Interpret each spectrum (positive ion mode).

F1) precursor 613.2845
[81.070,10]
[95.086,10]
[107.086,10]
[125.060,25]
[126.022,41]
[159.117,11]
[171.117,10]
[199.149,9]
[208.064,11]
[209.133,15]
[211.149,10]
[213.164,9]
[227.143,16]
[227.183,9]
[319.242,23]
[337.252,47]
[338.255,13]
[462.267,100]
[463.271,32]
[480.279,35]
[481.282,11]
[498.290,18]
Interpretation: [M+NH4]+ of C26H45NO10S2; a weak lead is 3-Sulfocholyltaurine, CC(CCC(=O)NCCS(=O)(=O)O)C1CCC2C3C(O)CC4CC(OS(=O)(=O)O)CCC4(C)C3CC(O)C12C or something close to it. (p = 0.52). It comes off at 5.2 min.
Annotated peaks: m/z 81.070 C6H9+; m/z 95.086 C7H11+; m/z 107.086 C8H11+; m/z 125.060 C7H9O2+; m/z 126.022 C2H8NO3S+; m/z 159.117 C12H15+; m/z 171.117 C13H15+; m/z 199.149 C15H19+; m/z 208.064 C7H14NO4S+; m/z 211.149 C16H19+; m/z 213.164 C16H21+; m/z 227.143 C16H19O+; m/z 227.183 C14H27S+; m/z 462.267 C22H40NO9+ loss of C4H9NOS2; m/z 498.290 C23H48NO6S2+ loss of C3HNO4
Candidates for C26H45NO10S2 [M+NH4]+, with the chance of each: 3-Sulfocholyltaurine, CC(CCC(=O)NCCS(=O)(=O)O)C1CCC2C3C(O)CC4CC(OS(=O)(=O)O)CCC4(C)C3CC(O)C12C, p=27%; CC(CCC(=O)NCCS(=O)(=O)O)C1CCC2C3C(OS(=O)(=O)O)CC4CC(O)CCC4(C)C3CC(O)C12C, p=14%; CC(CCC(=O)NCCS(=O)(=O)O)C1CCC2C3C(O)CC4CC(O)CCC4(C)C3CC(OS(=O)(=O)O)C12C (in silico), p=3%; other, p=56%

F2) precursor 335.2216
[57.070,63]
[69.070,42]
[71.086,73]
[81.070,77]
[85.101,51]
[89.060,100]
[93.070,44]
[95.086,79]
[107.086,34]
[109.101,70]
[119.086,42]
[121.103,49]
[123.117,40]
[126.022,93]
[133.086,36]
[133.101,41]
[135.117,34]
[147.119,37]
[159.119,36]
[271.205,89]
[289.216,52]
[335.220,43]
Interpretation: Composition C20H31O4+; not identified further. A better scan would help confirm this. (p = 0.97). It comes off at 5.2 min.
Annotated peaks: m/z 57.070 C4H9+; m/z 69.070 C5H9+; m/z 71.086 C5H11+; m/z 81.070 C6H9+; m/z 85.101 C6H13+; m/z 93.070 C7H9+; m/z 95.086 C7H11+; m/z 107.086 C8H11+; m/z 109.101 C8H13+; m/z 119.086 C9H11+; m/z 123.117 C9H15+; m/z 133.101 C10H13+; m/z 135.117 C10H15+; m/z 271.205 C19H27O+ loss of CH2O2 + H2O; m/z 289.216 C19H29O2+ loss of CH2O2; m/z 335.220 precursor
Candidates for C20H30O4 [M+H]+, with the chance of each: CC1(C(=O)O)CCCC2(C)C3CC4OC(C)(C)C4(O)C=C3CCC12, p=6%; CC(C)C1=CC23CCC4C(C)(C(=O)O)CCCC4(C)C2CC1OO3, p=3%; 9,13-Epidioxy-8(14)-abieten-18-oic acid, CC(C)C12C=C3CCC4C(C)(C(=O)O)CCCC4(C)C3(CC1)OO2, p=3%; other, p=88%

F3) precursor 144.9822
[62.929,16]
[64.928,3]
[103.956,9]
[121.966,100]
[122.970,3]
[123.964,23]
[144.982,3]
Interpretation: Reads as inorganic or metal-containing ion. (p = 0.80). It comes off at 5.3 min.

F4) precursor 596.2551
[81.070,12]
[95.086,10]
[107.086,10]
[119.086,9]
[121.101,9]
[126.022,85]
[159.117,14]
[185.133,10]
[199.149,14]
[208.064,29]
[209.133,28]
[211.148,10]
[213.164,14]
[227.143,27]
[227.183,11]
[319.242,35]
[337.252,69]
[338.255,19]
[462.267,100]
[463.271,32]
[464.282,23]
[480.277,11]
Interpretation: [M+H]+ of C26H45NO10S2; a weak lead is 3-Sulfocholyltaurine, CC(CCC(=O)NCCS(=O)(=O)O)C1CCC2C3C(O)CC4CC(OS(=O)(=O)O)CCC4(C)C3CC(O)C12C or something close to it. (p = 0.52). It comes off at 5.3 min.
Annotated peaks: m/z 81.070 C6H9+; m/z 95.086 C7H11+; m/z 107.086 C8H11+; m/z 119.086 C9H11+; m/z 126.022 C2H8NO3S+; m/z 159.117 C12H15+; m/z 185.133 C14H17+; m/z 199.149 C15H19+; m/z 208.064 C7H14NO4S+; m/z 209.133 C16H17+; m/z 211.148 C16H19+; m/z 213.164 C16H21+; m/z 227.143 C16H19O+; m/z 227.183 C14H27S+; m/z 319.242 C24H31+; m/z 337.252 C24H33O+; m/z 462.267 C22H40NO9+ loss of C4H6OS2; m/z 480.277 C22H42NO10+ loss of C4H4S2
Candidates for C26H45NO10S2 [M+H]+, with the chance of each: 3-Sulfocholyltaurine, CC(CCC(=O)NCCS(=O)(=O)O)C1CCC2C3C(O)CC4CC(OS(=O)(=O)O)CCC4(C)C3CC(O)C12C, p=40%; CC(CCC(=O)NCCS(=O)(=O)O)C1CCC2C3C(OS(=O)(=O)O)CC4CC(O)CCC4(C)C3CC(O)C12C, p=13%; CC(CCC(=O)NCCS(=O)(=O)O)C1CCC2C3C(OS(=O)(=O)O)C(O)C4CC(O)CCC4(C)C3CCC12C, p=6%; other, p=41%

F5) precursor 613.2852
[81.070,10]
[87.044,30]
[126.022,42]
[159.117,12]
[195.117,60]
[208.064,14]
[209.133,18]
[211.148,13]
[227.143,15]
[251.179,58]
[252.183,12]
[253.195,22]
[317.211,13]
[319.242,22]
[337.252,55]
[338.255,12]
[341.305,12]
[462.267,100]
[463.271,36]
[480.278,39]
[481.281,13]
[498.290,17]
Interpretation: [M+NH4]+ of C26H45NO10S2; a weak lead is 3-Sulfocholyltaurine, CC(CCC(=O)NCCS(=O)(=O)O)C1CCC2C3C(O)CC4CC(OS(=O)(=O)O)CCC4(C)C3CC(O)C12C or something close to it. (p = 0.50). It comes off at 5.3 min.
Annotated peaks: m/z 81.070 C6H9+; m/z 87.044 C4H7O2+; m/z 126.022 C2H8NO3S+; m/z 159.117 C12H15+; m/z 208.064 C7H14NO4S+; m/z 211.148 C16H19+; m/z 227.143 C16H19O+; m/z 253.195 C19H25+; m/z 317.211 C20H29O3+; m/z 341.305 C21H41O3+; m/z 462.267 C22H40NO9+ loss of C4H9NOS2; m/z 498.290 C23H48NO6S2+ loss of C3HNO4
Candidates for C26H45NO10S2 [M+NH4]+, with the chance of each: 3-Sulfocholyltaurine, CC(CCC(=O)NCCS(=O)(=O)O)C1CCC2C3C(O)CC4CC(OS(=O)(=O)O)CCC4(C)C3CC(O)C12C, p=11%; CC(CCC(=O)NCCS(=O)(=O)O)C1CCC2C3C(OS(=O)(=O)O)CC4CC(O)CCC4(C)C3CC(O)C12C, p=5%; other, p=84%

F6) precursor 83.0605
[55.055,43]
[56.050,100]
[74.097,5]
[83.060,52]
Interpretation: Likely formula C4H6N2 ([M+H]+, ion C4H7N2+). A better scan would help confirm this. (p = 0.91). It comes off at 5.3 min.
Annotated peaks: m/z 56.050 C3H6N+ loss of HCN; m/z 83.060 precursor
Candidates for C4H6N2 [M+H]+, with the chance of each: Fomepizole, Cc1cn[nH]c1, p=33%; 4-methylimidazole, Cc1cnc[nH]1, p=6%; 2-Methylimidazole, Cc1ncc[nH]1, p=5%; other, p=56%

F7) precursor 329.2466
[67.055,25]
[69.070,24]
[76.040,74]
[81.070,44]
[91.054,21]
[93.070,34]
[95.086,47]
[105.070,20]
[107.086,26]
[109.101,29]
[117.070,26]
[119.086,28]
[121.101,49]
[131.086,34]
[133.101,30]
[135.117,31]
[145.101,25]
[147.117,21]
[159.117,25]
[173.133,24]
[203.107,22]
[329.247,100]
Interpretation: Composition C22H33O2+; not identified further. (p = 1.00). It comes off at 5.4 min.
Annotated peaks: m/z 67.055 C5H7+; m/z 69.070 C5H9+; m/z 81.070 C6H9+; m/z 91.054 C7H7+; m/z 93.070 C7H9+; m/z 95.086 C7H11+; m/z 105.070 C8H9+; m/z 107.086 C8H11+; m/z 109.101 C8H13+; m/z 117.070 C9H9+; m/z 119.086 C9H11+; m/z 131.086 C10H11+ loss of C12H22O2; m/z 133.101 C10H13+ loss of C12H20O2; m/z 135.117 C10H15+ loss of C12H18O2; m/z 145.101 C11H13+ loss of C11H20O2; m/z 147.117 C11H15+ loss of C11H18O2; m/z 159.117 C12H15+ loss of C10H18O2; m/z 173.133 C13H17+ loss of C9H16O2; m/z 203.107 C13H15O2+ loss of C9H18; m/z 329.247 precursor

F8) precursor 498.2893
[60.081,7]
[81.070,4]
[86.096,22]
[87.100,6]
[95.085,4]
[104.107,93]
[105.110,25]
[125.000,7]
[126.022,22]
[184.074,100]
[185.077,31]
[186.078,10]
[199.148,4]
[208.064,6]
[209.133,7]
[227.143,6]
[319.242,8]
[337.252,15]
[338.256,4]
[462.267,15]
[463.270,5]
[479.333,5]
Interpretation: Neutral losses: 2 H2O to 462.267. Small ions: 104.107 C5H14NO+, 86.096 C5H12N+, 60.081 C3H10N+. It comes off at 5.4 min.

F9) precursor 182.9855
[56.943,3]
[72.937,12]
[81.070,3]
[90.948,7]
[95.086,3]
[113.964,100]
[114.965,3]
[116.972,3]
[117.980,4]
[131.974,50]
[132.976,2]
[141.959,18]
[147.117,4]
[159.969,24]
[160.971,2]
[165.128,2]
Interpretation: Reads as inorganic or metal-containing ion. (p = 0.80). It comes off at 5.4 min.

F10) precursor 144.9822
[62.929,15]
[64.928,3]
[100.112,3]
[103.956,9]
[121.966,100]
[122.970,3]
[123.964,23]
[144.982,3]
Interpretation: Reads as inorganic or metal-containing ion. (p = 0.80). It comes off at 5.4 min.

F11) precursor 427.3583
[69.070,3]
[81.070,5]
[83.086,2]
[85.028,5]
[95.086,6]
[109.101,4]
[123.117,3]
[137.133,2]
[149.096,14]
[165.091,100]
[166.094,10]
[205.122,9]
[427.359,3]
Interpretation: Likely formula C29H46O2 ([M+H]+, ion C29H47O2+). Likely class: Prenol lipids. (p = 0.71). It comes off at 5.5 min.
Annotated peaks: m/z 81.070 C6H9+; m/z 85.028 C4H5O2+; m/z 95.086 C7H11+; m/z 149.096 C10H13O+; m/z 165.091 C10H13O2+; m/z 205.122 C13H17O2+; m/z 427.359 precursor
Candidates for C29H46O2 [M+H]+, with the chance of each: CC(C)=CCCC(C)=CCCC(C)CCCC1(C)CCc2c(C)c(O)c(C)c(C)c2O1, p=46%; CC(C)=CCCC(C)=CCCC(C)=CCCC(C)CCc1c(C)c(O)c(C)c(C)c1O, p=6%; other, p=48%

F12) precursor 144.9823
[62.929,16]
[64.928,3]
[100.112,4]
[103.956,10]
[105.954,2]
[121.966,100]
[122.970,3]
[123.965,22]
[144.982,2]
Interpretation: Reads as inorganic or metal-containing ion. (p = 0.80). It comes off at 5.6 min.

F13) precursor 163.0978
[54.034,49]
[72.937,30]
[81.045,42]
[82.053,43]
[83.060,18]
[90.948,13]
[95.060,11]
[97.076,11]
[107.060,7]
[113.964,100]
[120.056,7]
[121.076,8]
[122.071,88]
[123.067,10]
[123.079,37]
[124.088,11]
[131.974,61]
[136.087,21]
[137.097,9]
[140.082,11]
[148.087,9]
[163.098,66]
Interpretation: Composition C8H11N4+; not identified further. (p = 0.95). It comes off at 5.7 min.
Annotated peaks: m/z 54.034 C3H4N+ loss of C5H7N3; m/z 81.045 C4H5N2+ loss of C4H6N2; m/z 83.060 C4H7N2+ loss of C4H4N2; m/z 95.060 C5H7N2+ loss of C3H4N2; m/z 97.076 C5H9N2+ loss of C3H2N2; m/z 107.060 C6H7N2+ loss of C2H4N2; m/z 120.056 C6H6N3+ loss of C2H5N; m/z 121.076 C7H9N2+ loss of CH2N2; m/z 122.071 C6H8N3+ loss of C2H3N; m/z 123.067 C5H7N4+ loss of C3H4; m/z 123.079 C6H9N3+•; m/z 124.088 C6H10N3+ loss of C2HN; m/z 136.087 C7H10N3+ loss of HCN; m/z 163.098 precursor

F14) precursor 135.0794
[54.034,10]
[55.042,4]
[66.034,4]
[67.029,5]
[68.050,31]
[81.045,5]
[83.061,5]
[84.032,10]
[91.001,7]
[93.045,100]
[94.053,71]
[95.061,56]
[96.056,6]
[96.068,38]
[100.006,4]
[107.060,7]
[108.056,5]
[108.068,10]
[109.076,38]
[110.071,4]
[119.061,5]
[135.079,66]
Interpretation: Best ion formula, uncertain: C9H11O+. A better scan would help confirm this. Much of the strong signal is not assigned to this ion. It comes off at 5.7 min.

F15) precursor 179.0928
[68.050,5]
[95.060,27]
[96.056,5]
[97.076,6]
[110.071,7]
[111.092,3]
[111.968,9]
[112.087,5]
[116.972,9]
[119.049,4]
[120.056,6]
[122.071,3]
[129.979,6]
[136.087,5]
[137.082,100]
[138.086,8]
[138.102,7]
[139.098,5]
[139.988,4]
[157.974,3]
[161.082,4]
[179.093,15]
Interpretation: Likely formula C8H10N4O ([M+H]+, ion C8H11N4O+). (p = 0.84). It comes off at 5.7 min.
Annotated peaks: m/z 68.050 C4H6N+ loss of C4H5N3O; m/z 95.060 C5H7N2+ loss of C3H4N2O; m/z 96.056 C4H6N3+ loss of C4H5NO; m/z 97.076 C5H9N2+ loss of C3H2N2O; m/z 110.071 C5H8N3+ loss of C3H3NO; m/z 112.087 C5H10N3+ loss of C3HNO; m/z 120.056 C6H6N3+ loss of C2H5NO; m/z 136.087 C7H10N3+ loss of HNCO; m/z 137.082 C6H9N4+ loss of C2H2O; m/z 179.093 precursor

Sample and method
Organism or sample type: Mus musculus
Mass spectrometer: Q-Exactive
Preparation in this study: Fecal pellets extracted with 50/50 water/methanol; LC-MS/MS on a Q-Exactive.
Material: feces
Extract: 50/50 water/methanol
Setting: On counter
Medium: high-fat diet
Latitude and longitude as deposited: 32.84 N, 117.26 W
Genotype: LDLR knockout
Dose: 4 weeks
Treatment: room air control
Time: collection 5
Cage: 11
Dataset: Mouse Fecal Metabolites
Repository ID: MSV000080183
